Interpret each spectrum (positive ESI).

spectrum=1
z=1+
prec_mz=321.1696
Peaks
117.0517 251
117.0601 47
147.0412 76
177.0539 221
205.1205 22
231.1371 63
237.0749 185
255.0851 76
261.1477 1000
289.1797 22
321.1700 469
Likely formula C18H24O5 ([M+H]+, ion C18H25O5+). Retention 7.7 min.
Peak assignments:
  177.0539 C10H9O3+ (C8H16O2 lost)
  231.1371 C15H19O2+ (C3H6O3 lost)
  237.0749 C12H13O5+ (C6H12 lost)
  261.1477 C16H21O3+ (C2H4O2 lost)
  321.1700 C18H25O5+ precursor

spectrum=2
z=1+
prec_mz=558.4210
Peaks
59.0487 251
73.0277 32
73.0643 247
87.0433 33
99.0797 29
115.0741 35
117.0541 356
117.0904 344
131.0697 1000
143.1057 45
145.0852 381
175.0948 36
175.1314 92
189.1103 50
[M+NH4]+ of C27H56O10; a weak lead is PPG (9), CC(O)COC(C)COC(C)COC(C)COC(C)COC(C)COC(C)COC(C)COC(C)CO or something close to it. Retention 7.7 min.
Peak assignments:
  59.0487 C3H7O+
  73.0643 C4H9O+
  117.0541 C5H9O3+
  117.0904 C6H13O2+
  131.0697 C6H11O3+
  143.1057 C8H15O2+
  145.0852 C7H13O3+
  175.1314 C9H19O3+
Chance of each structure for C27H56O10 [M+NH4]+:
  PPG (9), CC(O)COC(C)COC(C)COC(C)COC(C)COC(C)COC(C)COC(C)COC(C)CO, p=0.46
  none of these, p=0.54

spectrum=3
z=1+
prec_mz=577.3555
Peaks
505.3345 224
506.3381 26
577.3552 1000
Tentatively CCCCCCCCOCCOCCOCCOCCOCCOCCOCCOCCOCCC(=O)O (C27H54O11, [M+Na]+). Retention 7.8 min.
Peak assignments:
  505.3345 C26H49O9+ (CH5NaO2 lost)
  577.3552 C27H54NaO11+ precursor
Chance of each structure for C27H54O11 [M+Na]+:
  CCCCCCCCOCCOCCOCCOCCOCCOCCOCCOCCOCCC(=O)O, p=0.51
  none of these, p=0.49

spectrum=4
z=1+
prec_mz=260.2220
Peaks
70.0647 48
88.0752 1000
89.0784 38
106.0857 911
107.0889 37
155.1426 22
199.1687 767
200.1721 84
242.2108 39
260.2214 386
[M+H]+ of C14H29NO3, probably N,N-bis(2-hydroxyethyl)decanamide, CCCCCCCCCC(=O)N(CCO)CCO. Likely class: Fatty Acyls. Retention 7.3 min.
Peak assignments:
  70.0647 C4H8N+ (C10H22O3 lost)
  88.0752 C4H10NO+ (C10H20O2 lost)
  106.0857 C4H12NO2+ from *N(CCO)CCO
  199.1687 C12H23O2+ (C2H7NO lost)
  260.2214 C14H30NO3+ precursor
Chance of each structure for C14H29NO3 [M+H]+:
  N,N-bis(2-hydroxyethyl)decanamide, CCCCCCCCCC(=O)N(CCO)CCO, p=0.77
  none of these, p=0.23

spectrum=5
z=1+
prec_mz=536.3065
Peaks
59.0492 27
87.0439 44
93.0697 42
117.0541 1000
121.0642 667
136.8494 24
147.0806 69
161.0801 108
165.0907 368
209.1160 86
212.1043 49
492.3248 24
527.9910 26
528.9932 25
Tentatively COC(=O)COCCOCCOCCOCCOCCOCCOCCOCCOc1ccccc1 (C25H42O11, [M+NH4]+). Likely class: Phenol ethers. Retention 7.2 min.
Peak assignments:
  87.0439 C4H7O2+
  93.0697 C7H9+
  117.0541 C5H9O3+
  121.0642 C8H9O+
  147.0806 C10H11O+
  161.0801 C7H13O4+
  165.0907 C10H13O2+
  209.1160 C12H17O3+
Chance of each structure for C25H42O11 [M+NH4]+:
  COC(=O)COCCOCCOCCOCCOCCOCCOCCOCCOc1ccccc1, p=0.56
  O=C(O)CCOCCOCCOCCOCCOCCOCCOCCOCCOc1ccccc1, p=0.08
  none of these, p=0.36

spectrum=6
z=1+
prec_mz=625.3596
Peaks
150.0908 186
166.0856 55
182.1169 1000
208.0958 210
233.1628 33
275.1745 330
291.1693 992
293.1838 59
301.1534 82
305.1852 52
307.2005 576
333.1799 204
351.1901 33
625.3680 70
Tentative composition C34H49N4O7+. Retention 7.5 min.
Peak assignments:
  150.0908 C9H12NO+
  166.0856 C9H12NO2+
  182.1169 C10H16NO2+
  208.0958 C11H14NO3+
  275.1745 C16H23N2O2+
  291.1693 C16H23N2O3+
  293.1838 C16H25N2O3+
  301.1534 C17H21N2O3+
  305.1852 C17H25N2O3+
  307.2005 C17H27N2O3+
  333.1799 C18H25N2O4+

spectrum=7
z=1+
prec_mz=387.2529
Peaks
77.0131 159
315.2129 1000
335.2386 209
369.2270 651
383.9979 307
The ion is C24H35O4+. Another ion of the same compound would help confirm this. Retention 7.8 min.

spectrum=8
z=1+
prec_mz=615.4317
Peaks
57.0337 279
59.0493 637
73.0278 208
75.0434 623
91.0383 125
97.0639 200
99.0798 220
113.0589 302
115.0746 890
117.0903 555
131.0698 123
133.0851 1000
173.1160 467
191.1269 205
[M+H]+ of C30H62O12; a weak lead is CC(O)COC(C)COC(C)COC(COCC(C)OCC(C)OC(C)CO)COCC(C)OCC(C)OC(C)CO or something close to it. Retention 7.1 min.
Peak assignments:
  57.0337 C3H5O+
  59.0493 C3H7O+
  73.0278 C3H5O2+
  75.0434 C3H7O2+
  91.0383 C3H7O3+
  97.0639 C6H9O+
  99.0798 C6H11O+
  113.0589 C6H9O2+
  115.0746 C6H11O2+
  117.0903 C6H13O2+
  131.0698 C6H11O3+
  133.0851 C6H13O3+
  173.1160 C9H17O3+
  191.1269 C9H19O4+
Chance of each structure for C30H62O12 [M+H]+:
  CC(O)COC(C)COC(C)COCC(COCC(C)OCC(C)OCC(C)O)OCC(C)OCC(C)OCC(C)O, p=0.07
  CC(CO)OCC(C)OCC(C)OCC(C)OCC(C)OCC(C)OCC(C)OCC(C)OCC(C)OCC(O)CO (in silico), p=0.05
  COCCOCC(O)COC(C)COC(C)COC(C)COC(C)COC(C)COC(C)COC(C)COC(C)CO, p=0.04
  CC(O)COC(C)COC(C)COC(COCC(C)OCC(C)OC(C)CO)COCC(C)OCC(C)OC(C)CO, p=0.03
  none of these, p=0.81

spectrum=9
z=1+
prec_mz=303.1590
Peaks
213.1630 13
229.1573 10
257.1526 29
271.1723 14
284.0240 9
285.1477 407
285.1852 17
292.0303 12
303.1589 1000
Likely formula C18H22O4 ([M+H]+, ion C18H23O4+). Retention 7.9 min.
Peak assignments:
  257.1526 C17H21O2+ (CH2O2 lost)
  285.1477 C18H21O3+ (H2O lost)
  303.1589 C18H23O4+ precursor
Chance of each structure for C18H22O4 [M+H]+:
  CC1(C)CCCC2(C)c3cc(O)c(C(=O)O)cc3C(=O)CC12 (in silico), p=0.05
  Compound3 from S.guyanensis, CC1(C)C(=O)CCC2(C)c3cc(O)c(C(=O)O)cc3CCC12, p=0.05
  CC1=C2C=C3CCC4C(C)(C)OC(=O)C4(C)C3CC2OC1=O, p=0.04
  CC1=CC2c3c(cc(C)c(C(=O)O)c3O)OC(C)(C)C2CC1, p=0.03
  none of these, p=0.83

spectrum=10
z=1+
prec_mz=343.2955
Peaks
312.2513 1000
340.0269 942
The ion is C19H39N2O3+. This scan alone may not settle the call. Retention 7.7 min.
Peak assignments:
  312.2513 C18H34NO3+ (CH5N lost)

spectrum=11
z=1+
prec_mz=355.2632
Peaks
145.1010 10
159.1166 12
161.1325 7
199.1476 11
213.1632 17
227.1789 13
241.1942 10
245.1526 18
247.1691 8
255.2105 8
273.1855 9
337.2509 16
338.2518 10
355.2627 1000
Likely formula C24H38O4 ([M+H-2H2O]+, ion C24H35O2+). Retention 7.7 min.
Peak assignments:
  145.1010 C11H13+
  159.1166 C12H15+ (C12H20O2 lost)
  161.1325 C12H17+ (C12H18O2 lost)
  199.1476 C15H19+ (C9H16O2 lost)
  213.1632 C16H21+ (C8H14O2 lost)
  227.1789 C17H23+ (C7H12O2 lost)
  241.1942 C18H25+ (C6H10O2 lost)
  245.1526 C16H21O2+ (C8H14 lost)
  247.1691 C16H23O2+ (C8H12 lost)
  255.2105 C19H27+ (C5H8O2 lost)
  337.2509 C24H33O+ (H2O lost)
  355.2627 C24H35O2+ precursor
Chance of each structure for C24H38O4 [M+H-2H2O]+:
  Apocholic acid, CC(CCC(=O)O)C1CCC2=C3CCC4CC(O)CCC4(C)C3CC(O)C21C, p=0.46
  CC(CCC(=O)O)C1CCC2C3C(O)CC4CCC=CC4(C)C3CC(O)C12C, p=0.11
  3alpha,7beta-Dihydroxy-5beta-chol-22-en-24-oic Acid, CC(C=CC(=O)O)C1CCC2C3C(O)CC4CC(O)CCC4(C)C3CCC12C, p=0.04
  none of these, p=0.39

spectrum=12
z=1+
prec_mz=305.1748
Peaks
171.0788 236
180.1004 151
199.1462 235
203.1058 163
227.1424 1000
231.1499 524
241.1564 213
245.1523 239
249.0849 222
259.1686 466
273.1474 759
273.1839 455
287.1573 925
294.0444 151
Likely formula C18H24O4 ([M+H]+, ion C18H25O4+). Retention 7.4 min.
Peak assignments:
  171.0788 C12H11O+ (C6H14O3 lost)
  203.1058 C13H15O2+ (C5H10O2 lost)
  227.1424 C16H19O+ (C2H6O3 lost)
  245.1523 C16H21O2+ (C2H4O2 lost)
  259.1686 C17H23O2+ (CH2O2 lost)
  273.1474 C17H21O3+ (CH4O lost)

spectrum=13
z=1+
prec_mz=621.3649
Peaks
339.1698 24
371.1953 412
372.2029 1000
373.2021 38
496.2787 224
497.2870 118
Likely formula C35H48N4O6 ([M+H]+, ion C35H49N4O6+). Retention 7.5 min.
Peak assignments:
  371.1953 C21H27N2O4+
  372.2029 C21H28N2O4+•
  496.2787 C28H38N3O5+ (C7H11NO lost)
  497.2870 C30H41O6+ (C5H8N4 lost)
Chance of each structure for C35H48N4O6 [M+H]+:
  CCC1=C(C)C(Cc2[nH]c(C=C3N=C(CC4NC(=O)C(C)C4CC)C(C)=C3CCC(=O)OC)c(CCC(=O)OC)c2C)NC1=O (in silico), p=0.18
  none of these, p=0.82

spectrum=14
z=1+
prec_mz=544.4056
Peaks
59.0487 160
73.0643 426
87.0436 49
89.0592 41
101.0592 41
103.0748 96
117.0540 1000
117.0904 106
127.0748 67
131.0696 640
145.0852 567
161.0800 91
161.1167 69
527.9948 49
Likely formula C26H54O10 ([M+NH4]+, ion C26H58NO10+). Retention 7.2 min.
Peak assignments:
  59.0487 C3H7O+
  73.0643 C4H9O+
  87.0436 C4H7O2+
  89.0592 C4H9O2+
  101.0592 C5H9O2+
  103.0748 C5H11O2+
  117.0540 C5H9O3+
  117.0904 C6H13O2+
  127.0748 C7H11O2+
  131.0696 C6H11O3+
  145.0852 C7H13O3+
  161.0800 C7H13O4+
  161.1167 C8H17O3+

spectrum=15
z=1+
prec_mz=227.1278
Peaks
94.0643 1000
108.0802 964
The ion is C12H19O4+. This scan alone may not settle the call. Retention 7.4 min.

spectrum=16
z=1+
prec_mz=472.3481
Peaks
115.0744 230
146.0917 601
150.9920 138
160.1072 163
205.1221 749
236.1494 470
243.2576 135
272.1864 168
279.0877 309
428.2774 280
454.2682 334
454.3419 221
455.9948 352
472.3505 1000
The ion is C22H50NO9+. This scan alone may not settle the call. Retention 7.4 min.

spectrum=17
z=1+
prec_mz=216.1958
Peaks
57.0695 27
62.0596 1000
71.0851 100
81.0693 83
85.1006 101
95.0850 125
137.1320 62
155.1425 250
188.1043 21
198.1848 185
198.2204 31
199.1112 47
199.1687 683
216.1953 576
Tentatively NAE 10:0, CCCCCCCCCC(=O)NCCO (C12H25NO2, [M+H]+). Retention 7.5 min.
Peak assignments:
  62.0596 C2H8NO+ (C10H18O lost)
  71.0851 C5H11+ (C7H15NO2 lost)
  81.0693 C6H9+ (C6H17NO2 lost)
  85.1006 C6H13+ (C6H13NO2 lost)
  95.0850 C7H11+ (C5H15NO2 lost)
  137.1320 C10H17+ (C2H9NO2 lost)
  155.1425 C10H19O+ (C2H7NO lost)
  198.1848 C12H24NO+ (H2O lost)
  199.1687 C12H23O2+ (NH3 lost)
  216.1953 C12H26NO2+ precursor
Chance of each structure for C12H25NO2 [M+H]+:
  NAE 10:0, CCCCCCCCCC(=O)NCCO, p=0.66
  1-(2-hydroxyethylamino)dec-1-en-2-ol, CCCCCCCCC(O)=CNCCO, p=0.03
  none of these, p=0.31

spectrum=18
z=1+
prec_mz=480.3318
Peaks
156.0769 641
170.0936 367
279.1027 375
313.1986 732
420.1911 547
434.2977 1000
The ion is C27H46NO6+. This scan alone may not settle the call. Retention 7.4 min.

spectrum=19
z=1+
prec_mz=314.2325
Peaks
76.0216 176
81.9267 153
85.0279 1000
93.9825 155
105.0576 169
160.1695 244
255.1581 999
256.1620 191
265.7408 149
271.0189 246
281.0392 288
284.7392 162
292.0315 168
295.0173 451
Tentative composition C17H32NO4+. Retention 7.1 min.
Peak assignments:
  85.0279 C4H5O2+
  105.0576 C7H7N+•
  160.1695 C9H22NO+ (C8H10O3 lost)
  255.1581 C14H23O4+ (C3H9N lost)

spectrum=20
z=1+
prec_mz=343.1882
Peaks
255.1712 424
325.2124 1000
The ion is C14H32O7P+. This scan alone may not settle the call. Retention 7.3 min.

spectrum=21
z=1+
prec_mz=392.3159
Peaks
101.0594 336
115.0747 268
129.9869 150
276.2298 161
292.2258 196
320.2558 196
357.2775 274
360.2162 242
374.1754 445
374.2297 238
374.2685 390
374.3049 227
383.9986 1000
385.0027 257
Tentative composition C24H42NO3+. Retention 7.5 min.

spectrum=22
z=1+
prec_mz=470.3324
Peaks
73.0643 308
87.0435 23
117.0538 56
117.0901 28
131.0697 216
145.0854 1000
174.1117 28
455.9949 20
Likely formula C22H44O9 ([M+NH4]+, ion C22H48NO9+). Retention 7.7 min.
Peak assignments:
  73.0643 C4H9O+
  117.0538 C5H9O3+
  131.0697 C6H11O3+
  145.0854 C7H13O3+
Chance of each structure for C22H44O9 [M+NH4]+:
  CCOC(=O)CCOCCOCCOCCOCCOCCOCCOCC(C)CC, p=0.13
  CCCCCOCCOCCOCCOCCOCCOCCOCCC(=O)OCC, p=0.05
  none of these, p=0.82

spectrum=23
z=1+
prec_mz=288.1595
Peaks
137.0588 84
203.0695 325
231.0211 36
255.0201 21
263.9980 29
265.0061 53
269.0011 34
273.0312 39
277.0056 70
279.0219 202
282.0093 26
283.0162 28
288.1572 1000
The ion is C17H22NO3+. This scan alone may not settle the call. Retention 7.4 min.

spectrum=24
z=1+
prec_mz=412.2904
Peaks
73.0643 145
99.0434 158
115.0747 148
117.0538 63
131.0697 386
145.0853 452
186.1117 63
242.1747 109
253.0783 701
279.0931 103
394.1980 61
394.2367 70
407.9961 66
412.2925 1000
Likely formula C19H38O8 ([M+NH4]+, ion C19H42NO8+). This scan alone may not settle the call. Retention 7.0 min.
Peak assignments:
  73.0643 C4H9O+
  99.0434 C5H7O2+
  115.0747 C6H11O2+
  117.0538 C5H9O3+
  131.0697 C6H11O3+
  145.0853 C7H13O3+
  186.1117 C9H16NO3+
  412.2925 C19H42NO8+ precursor

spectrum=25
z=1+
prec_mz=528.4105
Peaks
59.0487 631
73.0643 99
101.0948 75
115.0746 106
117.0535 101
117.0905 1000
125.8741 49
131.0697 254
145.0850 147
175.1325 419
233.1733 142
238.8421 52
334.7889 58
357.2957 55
Likely formula C26H54O9 ([M+NH4]+, ion C26H58NO9+). Likely class: Organooxygen compounds. Retention 7.1 min.
Peak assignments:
  59.0487 C3H7O+
  73.0643 C4H9O+
  101.0948 C6H13O+
  115.0746 C6H11O2+
  117.0535 C5H9O3+
  117.0905 C6H13O2+
  131.0697 C6H11O3+
  145.0850 C7H13O3+
  175.1325 C9H19O3+
  233.1733 C12H25O4+
Chance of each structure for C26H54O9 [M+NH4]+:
  CCOC(C)COC(C)COC(C)COC(C)COC(C)COC(C)COC(C)COC(C)CO, p=0.35
  CCOCC(C)OCC(C)OCC(C)OCC(C)OCC(C)OCC(C)OCC(C)OCC(C)O, p=0.19
  none of these, p=0.46

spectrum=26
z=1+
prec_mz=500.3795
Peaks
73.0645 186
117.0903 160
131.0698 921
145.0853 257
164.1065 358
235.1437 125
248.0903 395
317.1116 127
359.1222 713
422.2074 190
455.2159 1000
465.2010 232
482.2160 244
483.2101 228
Tentative composition C24H54NO9+. Retention 7.0 min.

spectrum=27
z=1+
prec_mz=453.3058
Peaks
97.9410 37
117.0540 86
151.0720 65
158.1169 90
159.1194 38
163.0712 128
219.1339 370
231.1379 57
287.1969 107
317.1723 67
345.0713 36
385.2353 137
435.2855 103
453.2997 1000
Fragments with one fitting formula: 158.1169 C8H16NO2+, 117.0540 C5H9O3+. Retention 7.8 min.

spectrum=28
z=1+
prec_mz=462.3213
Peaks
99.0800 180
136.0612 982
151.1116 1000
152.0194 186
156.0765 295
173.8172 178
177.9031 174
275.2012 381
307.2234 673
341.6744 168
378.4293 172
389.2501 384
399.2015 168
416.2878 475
The ion is C27H44NO5+. This scan alone may not settle the call. Retention 7.4 min.

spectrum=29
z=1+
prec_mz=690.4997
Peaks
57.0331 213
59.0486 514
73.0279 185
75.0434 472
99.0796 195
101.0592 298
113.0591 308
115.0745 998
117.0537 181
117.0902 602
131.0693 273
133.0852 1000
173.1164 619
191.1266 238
Likely formula C33H68O13 ([M+NH4]+, ion C33H72NO13+). Retention 7.5 min.
Peak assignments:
  57.0331 C3H5O+
  59.0486 C3H7O+
  73.0279 C3H5O2+
  75.0434 C3H7O2+
  99.0796 C6H11O+
  101.0592 C5H9O2+
  113.0591 C6H9O2+
  115.0745 C6H11O2+
  117.0537 C5H9O3+
  117.0902 C6H13O2+
  131.0693 C6H11O3+
  133.0852 C6H13O3+
  173.1164 C9H17O3+
  191.1266 C9H19O4+

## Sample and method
Source given for the study: environmental samples
Instrument: LTQ Orbitrap Elite
Sample: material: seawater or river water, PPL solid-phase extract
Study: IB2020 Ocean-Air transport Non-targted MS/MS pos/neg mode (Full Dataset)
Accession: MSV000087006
